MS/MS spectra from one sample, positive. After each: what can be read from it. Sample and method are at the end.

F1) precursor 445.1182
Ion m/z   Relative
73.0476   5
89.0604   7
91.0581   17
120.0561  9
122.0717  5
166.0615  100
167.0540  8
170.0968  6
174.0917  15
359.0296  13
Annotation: By mass alone: 120.0561 C6H6N3+, 89.0604 C4H9O2+. Retention time: 479 s.

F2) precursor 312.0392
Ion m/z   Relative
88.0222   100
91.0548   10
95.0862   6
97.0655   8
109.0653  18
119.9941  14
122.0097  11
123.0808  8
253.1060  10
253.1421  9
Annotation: By mass alone: 109.0653 C7H9O+, 97.0655 C6H9O+, 95.0862 C7H11+, 91.0548 C7H7+. Tentative formulas, best first: C9H14NO9S+ (72% of fragment height). Retention time: 481 s.

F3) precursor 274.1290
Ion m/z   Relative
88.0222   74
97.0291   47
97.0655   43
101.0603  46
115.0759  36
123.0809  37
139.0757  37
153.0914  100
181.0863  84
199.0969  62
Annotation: Tentative composition C12H20NO6+. Confidence 0.81. Retention time: 476 s.
Peak formulas, by exact mass: m/z 199.0969 C10H15O4+; m/z 181.0863 C10H13O3+; m/z 153.0914 C9H13O2+; m/z 139.0757 C8H11O2+; m/z 123.0809 C8H11O+; m/z 115.0759 C6H11O2+; m/z 101.0603 C5H9O2+; m/z 97.0655 C6H9O+; m/z 97.0291 C5H5O2+
Ranked candidates: COC(=O)OCC12CCC(O1)C1(C)C(=O)OCC21 as [M+NH4]+ 18%; dimethyl 2-(1-nitrocyclohexyl)butanedioate, COC(=O)CC(C(=O)OC)C1([N+](=O)[O-])CCCCC1 as [M+H]+ 5%; none of these 77%

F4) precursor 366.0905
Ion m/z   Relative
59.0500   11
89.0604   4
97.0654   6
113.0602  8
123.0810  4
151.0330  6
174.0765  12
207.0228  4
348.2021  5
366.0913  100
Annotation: By mass alone: 123.0810 C8H11O+, 113.0602 C6H9O2+, 97.0654 C6H9O+, 89.0604 C4H9O2+, 59.0500 C3H7O+. Possible markers: 89.0604 (polyethylene glycol unit). Tentative formulas, best first: C18H18ClFNO4+ (91% of fragment height). Retention time: 479 s.

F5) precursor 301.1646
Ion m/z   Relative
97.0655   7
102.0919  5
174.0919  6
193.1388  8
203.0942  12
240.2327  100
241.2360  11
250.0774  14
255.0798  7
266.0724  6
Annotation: Tentative composition C15H25O6+. The call may need more than this one scan. Some main peaks are unassigned, so the spectrum may be mixed. Retention time: 475 s.

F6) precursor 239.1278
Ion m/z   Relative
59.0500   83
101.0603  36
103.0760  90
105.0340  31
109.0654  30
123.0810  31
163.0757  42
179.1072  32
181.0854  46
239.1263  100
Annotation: Neutral losses: C2H4O2 to 179.1072. By mass alone: 123.0810 C8H11O+, 109.0654 C7H9O+, 103.0760 C5H11O2+, 101.0603 C5H9O2+, 59.0500 C3H7O+. Retention time: 476 s.

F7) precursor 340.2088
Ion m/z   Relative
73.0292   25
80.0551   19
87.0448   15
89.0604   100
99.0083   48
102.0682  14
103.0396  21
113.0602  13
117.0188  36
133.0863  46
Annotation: By mass alone: 113.0602 C6H9O2+, 103.0396 C4H7O3+, 99.0083 C4H3O3+, 89.0604 C4H9O2+, 87.0448 C4H7O2+, 73.0292 C3H5O2+. Possible markers: 89.0604 (polyethylene glycol unit). Retention time: 476 s.

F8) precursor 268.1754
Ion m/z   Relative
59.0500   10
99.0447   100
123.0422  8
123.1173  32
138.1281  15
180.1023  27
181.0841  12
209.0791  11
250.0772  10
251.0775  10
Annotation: By mass alone: 123.1173 C9H15+, 59.0500 C3H7O+. Tentative formulas, best first: C11H26NO6+ (66% of fragment height). Retention time: 479 s.

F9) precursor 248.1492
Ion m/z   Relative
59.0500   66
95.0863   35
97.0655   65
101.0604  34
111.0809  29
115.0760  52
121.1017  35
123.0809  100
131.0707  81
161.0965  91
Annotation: Likely formula C11H18O5 ([M+NH4]+, ion C11H22NO5+). Confidence 0.87. Retention time: 476 s.
Peak formulas, by exact mass: m/z 131.0707 C6H11O3+; m/z 123.0809 C8H11O+; m/z 121.1017 C9H13+; m/z 115.0760 C6H11O2+; m/z 111.0809 C7H11O+; m/z 101.0604 C5H9O2+; m/z 97.0655 C6H9O+; m/z 95.0863 C7H11+; m/z 59.0500 C3H7O+

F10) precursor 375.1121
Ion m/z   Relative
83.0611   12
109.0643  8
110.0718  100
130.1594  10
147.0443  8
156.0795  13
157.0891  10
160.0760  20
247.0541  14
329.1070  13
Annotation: Likely formula C17H18N4O4S ([M+H]+, ion C17H19N4O4S+). Class: Naphthalenes. Confidence 0.79. Retention time: 476 s.
Peak formulas, by exact mass: m/z 329.1070 C16H17N4O2S+; m/z 247.0541 C12H11N2O2S+; m/z 160.0760 C10H10NO+; m/z 157.0891 C11H11N+•; m/z 147.0443 C9H7O2+; m/z 110.0718 C5H8N3+; m/z 83.0611 C4H7N2+
Ranked candidates for C17H18N4O4S [M+H]+: CNc1cccc2c(S(=O)(=O)NC(Cc3cnc[nH]3)C(=O)O)cccc12 (in silico) 11%; NC(Cc1csc2ccc(O)cc12)C(=O)NC(Cc1cnc[nH]1)C(=O)O (in silico) 5%; none of these 84%

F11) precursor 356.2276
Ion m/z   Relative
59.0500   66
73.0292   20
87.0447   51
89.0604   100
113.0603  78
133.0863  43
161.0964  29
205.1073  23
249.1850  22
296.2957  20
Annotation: By mass alone: 113.0603 C6H9O2+, 89.0604 C4H9O2+, 87.0447 C4H7O2+, 73.0292 C3H5O2+, 59.0500 C3H7O+. Possible markers: 89.0604 (polyethylene glycol unit). Tentative formulas, best first: C15H34NO8+ (76% of fragment height). Retention time: 480 s.

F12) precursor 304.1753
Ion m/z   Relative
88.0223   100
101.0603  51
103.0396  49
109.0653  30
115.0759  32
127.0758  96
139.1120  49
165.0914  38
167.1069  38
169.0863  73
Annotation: Likely formula C14H22O6 ([M+NH4]+, ion C14H26NO6+). Confidence 0.94. Retention time: 475 s.
Peak formulas, by exact mass: m/z 169.0863 C9H13O3+; m/z 167.1069 C10H15O2+; m/z 165.0914 C10H13O2+; m/z 139.1120 C9H15O+; m/z 127.0758 C7H11O2+; m/z 115.0759 C6H11O2+; m/z 109.0653 C7H9O+; m/z 103.0396 C4H7O3+; m/z 101.0603 C5H9O2+

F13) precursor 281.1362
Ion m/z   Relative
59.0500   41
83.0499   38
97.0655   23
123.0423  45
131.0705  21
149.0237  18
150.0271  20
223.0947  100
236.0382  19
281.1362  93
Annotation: Tentative composition C13H22NaO5+. Confidence 0.57. Retention time: 478 s.
Peak formulas, by exact mass: m/z 281.1362 C13H22NaO5+ (precursor); m/z 223.0947 C10H16NaO4+; m/z 131.0705 C6H11O3+; m/z 123.0423 C5H8NaO2+; m/z 97.0655 C6H9O+; m/z 83.0499 C5H7O+; m/z 59.0500 C3H7O+

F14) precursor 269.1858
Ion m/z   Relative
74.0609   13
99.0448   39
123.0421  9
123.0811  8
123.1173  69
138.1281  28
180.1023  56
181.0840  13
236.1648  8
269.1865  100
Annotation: By mass alone: 138.1281 C9H16N+, 123.1173 C9H15+, 123.0811 C8H11O+, 99.0448 C5H7O2+, 74.0609 C3H8NO+. Tentative formulas, best first: C14H25N2O3+ (84% of fragment height). Retention time: 478 s.

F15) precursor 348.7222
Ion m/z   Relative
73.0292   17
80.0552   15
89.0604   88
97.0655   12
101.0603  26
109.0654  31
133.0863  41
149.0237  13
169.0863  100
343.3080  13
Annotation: By mass alone: 109.0654 C7H9O+, 101.0603 C5H9O2+, 97.0655 C6H9O+, 89.0604 C4H9O2+, 73.0292 C3H5O2+. Possible markers: 89.0604 (polyethylene glycol unit). Retention time: 476 s.

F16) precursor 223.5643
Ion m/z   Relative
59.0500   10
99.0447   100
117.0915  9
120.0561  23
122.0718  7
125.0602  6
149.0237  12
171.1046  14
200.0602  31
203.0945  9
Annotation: No confident match or formula. Retention time: 478 s.

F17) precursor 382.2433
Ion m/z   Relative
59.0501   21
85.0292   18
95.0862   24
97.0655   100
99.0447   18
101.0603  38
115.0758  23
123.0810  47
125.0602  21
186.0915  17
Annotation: Likely formula C17H32O8 ([M+NH4]+, ion C17H36NO8+). Confidence 0.79. Retention time: 480 s.
Peak formulas, by exact mass: m/z 186.0915 C12H12NO+; m/z 125.0602 C7H9O2+; m/z 123.0810 C8H11O+; m/z 115.0758 C6H11O2+; m/z 101.0603 C5H9O2+; m/z 99.0447 C5H7O2+; m/z 97.0655 C6H9O+; m/z 95.0862 C7H11+; m/z 85.0292 C4H5O2+; m/z 59.0501 C3H7O+

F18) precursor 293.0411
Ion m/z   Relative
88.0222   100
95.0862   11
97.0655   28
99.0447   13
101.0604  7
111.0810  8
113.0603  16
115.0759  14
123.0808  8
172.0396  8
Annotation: By mass alone: 123.0808 C8H11O+, 115.0759 C6H11O2+, 113.0603 C6H9O2+, 111.0810 C7H11O+, 101.0604 C5H9O2+, 99.0447 C5H7O2+, 97.0655 C6H9O+, 95.0862 C7H11+. Tentative formulas, best first: C13H13N2O2S2+ (76% of fragment height). Retention time: 481 s.

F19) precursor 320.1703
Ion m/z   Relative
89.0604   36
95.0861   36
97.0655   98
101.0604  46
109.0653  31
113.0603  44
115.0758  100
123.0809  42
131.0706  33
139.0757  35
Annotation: Likely formula C14H22O7 ([M+NH4]+, ion C14H26NO7+). Confidence 0.89. Retention time: 481 s.
Peak formulas, by exact mass: m/z 139.0757 C8H11O2+; m/z 131.0706 C6H11O3+; m/z 123.0809 C8H11O+; m/z 115.0758 C6H11O2+; m/z 113.0603 C6H9O2+; m/z 109.0653 C7H9O+; m/z 101.0604 C5H9O2+; m/z 97.0655 C6H9O+; m/z 95.0861 C7H11+; m/z 89.0604 C4H9O2+

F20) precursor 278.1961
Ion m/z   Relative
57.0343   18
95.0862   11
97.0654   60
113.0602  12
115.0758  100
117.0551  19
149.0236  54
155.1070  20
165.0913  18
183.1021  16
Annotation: Likely formula C13H24O5 ([M+NH4]+, ion C13H28NO5+). Confidence 0.78. Retention time: 480 s.
Peak formulas, by exact mass: m/z 183.1021 C10H15O3+; m/z 165.0913 C10H13O2+; m/z 117.0551 C5H9O3+; m/z 115.0758 C6H11O2+; m/z 113.0602 C6H9O2+; m/z 97.0654 C6H9O+; m/z 95.0862 C7H11+; m/z 57.0343 C3H5O+

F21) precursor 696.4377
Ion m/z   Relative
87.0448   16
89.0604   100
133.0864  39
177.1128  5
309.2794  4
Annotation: [M+NH4]+ of C30H62O16, probably HO-PEG15-OH, OCCOCCOCCOCCOCCOCCOCCOCCOCCOCCOCCOCCOCCOCCOCCO. Class: Organooxygen compounds. Confidence 0.88. Retention time: 478 s.
Peak formulas, by exact mass: m/z 309.2794 C20H37O2+; m/z 177.1128 C8H17O4+; m/z 133.0864 C6H13O3+; m/z 89.0604 C4H9O2+; m/z 87.0448 C4H7O2+
Ranked candidates for C30H62O16 [M+NH4]+: HO-PEG15-OH, OCCOCCOCCOCCOCCOCCOCCOCCOCCOCCOCCOCCOCCOCCOCCO 88%; none of these 12%

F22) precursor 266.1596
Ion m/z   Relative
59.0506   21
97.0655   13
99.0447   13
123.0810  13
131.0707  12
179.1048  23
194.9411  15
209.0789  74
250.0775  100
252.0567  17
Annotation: By mass alone: 131.0707 C6H11O3+, 123.0810 C8H11O+, 97.0655 C6H9O+. Retention time: 477 s.

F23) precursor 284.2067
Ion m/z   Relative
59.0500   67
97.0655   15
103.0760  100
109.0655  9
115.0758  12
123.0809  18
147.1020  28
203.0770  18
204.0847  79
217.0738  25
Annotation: [M+NH4]+ of C12H26O6; a weak lead is 2,5,8,11,14,17-Hexaoxaoctadecane, COCCOCCOCCOCCOCCOC or something close to it. Class: Organooxygen compounds. Confidence 0.57. Retention time: 479 s.
Peak formulas, by exact mass: m/z 147.1020 C7H15O3+; m/z 123.0809 C8H11O+; m/z 115.0758 C6H11O2+; m/z 109.0655 C7H9O+; m/z 103.0760 C5H11O2+; m/z 97.0655 C6H9O+; m/z 59.0500 C3H7O+
Ranked candidates for C12H26O6 [M+NH4]+: 2,5,8,11,14,17-Hexaoxaoctadecane, COCCOCCOCCOCCOCCOC 43%; none of these 57%

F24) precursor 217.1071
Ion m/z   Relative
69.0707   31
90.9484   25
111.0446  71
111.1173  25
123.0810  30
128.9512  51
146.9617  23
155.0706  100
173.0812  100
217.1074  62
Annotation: Tentative composition C10H17O5+. Confidence 0.85. Retention time: 478 s.
Peak formulas, by exact mass: m/z 217.1074 C10H17O5+ (precursor); m/z 173.0812 C8H13O4+; m/z 155.0706 C8H11O3+; m/z 123.0810 C8H11O+; m/z 111.1173 C8H15+; m/z 111.0446 C6H7O2+; m/z 69.0707 C5H9+

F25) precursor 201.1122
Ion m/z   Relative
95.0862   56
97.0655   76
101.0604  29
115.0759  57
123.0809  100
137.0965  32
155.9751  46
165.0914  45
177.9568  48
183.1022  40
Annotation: Neutral losses: H2O to 183.1022, 2 H2O to 165.0914, CH2O2 + H2O to 137.0965. Tentative formulas, best first: C10H17O4+ (66% of fragment height). Assuming C10H17O4+: fragments: 183.1022 C10H15O3+, 165.0914 C10H13O2+, 137.0965 C9H13O+, 123.0809 C8H11O+, 115.0759 C6H11O2+, 101.0604 C5H9O2+, 97.0655 C6H9O+, 95.0862 C7H11+. Retention time: 479 s.

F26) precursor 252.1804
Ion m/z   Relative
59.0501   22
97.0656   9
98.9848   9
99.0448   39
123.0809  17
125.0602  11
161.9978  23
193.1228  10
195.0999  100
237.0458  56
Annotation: By mass alone: 59.0501 C3H7O+. Retention time: 479 s.

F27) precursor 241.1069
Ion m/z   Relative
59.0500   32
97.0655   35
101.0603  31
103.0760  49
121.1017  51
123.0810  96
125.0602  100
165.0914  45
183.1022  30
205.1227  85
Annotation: By mass alone: 125.0602 C7H9O2+, 123.0810 C8H11O+, 121.1017 C9H13+, 103.0760 C5H11O2+, 101.0603 C5H9O2+, 97.0655 C6H9O+, 59.0500 C3H7O+. Retention time: 476 s.

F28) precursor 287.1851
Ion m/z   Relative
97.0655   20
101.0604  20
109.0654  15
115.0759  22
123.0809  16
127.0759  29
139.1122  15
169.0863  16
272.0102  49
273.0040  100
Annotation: By mass alone: 127.0759 C7H11O2+, 123.0809 C8H11O+, 115.0759 C6H11O2+, 109.0654 C7H9O+, 101.0604 C5H9O2+, 97.0655 C6H9O+. Retention time: 478 s.

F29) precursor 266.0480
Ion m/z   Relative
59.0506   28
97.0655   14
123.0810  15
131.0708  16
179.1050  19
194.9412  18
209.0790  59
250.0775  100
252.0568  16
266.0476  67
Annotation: By mass alone: 123.0810 C8H11O+, 97.0655 C6H9O+. Retention time: 477 s.

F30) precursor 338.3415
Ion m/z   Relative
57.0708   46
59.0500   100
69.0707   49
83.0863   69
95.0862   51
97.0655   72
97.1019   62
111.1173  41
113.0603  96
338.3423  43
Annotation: Tentatively the lipid FA 22:1 amide (C22H43NO, [M+H]+). Confidence 0.58. Retention time: 480 s.
Peak formulas, by exact mass: m/z 338.3423 C22H44NO+ (precursor); m/z 111.1173 C8H15+; m/z 97.1019 C7H13+; m/z 97.0655 C6H9O+; m/z 95.0862 C7H11+; m/z 83.0863 C6H11+; m/z 69.0707 C5H9+; m/z 59.0500 C3H7O+; m/z 57.0708 C4H9+

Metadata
Source given for the study: environmental samples
Study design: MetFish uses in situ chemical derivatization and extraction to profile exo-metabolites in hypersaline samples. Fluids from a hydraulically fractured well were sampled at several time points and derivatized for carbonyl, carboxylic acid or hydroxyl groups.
Method: amino acid targeted analysis
Material: fracking fluid
Project: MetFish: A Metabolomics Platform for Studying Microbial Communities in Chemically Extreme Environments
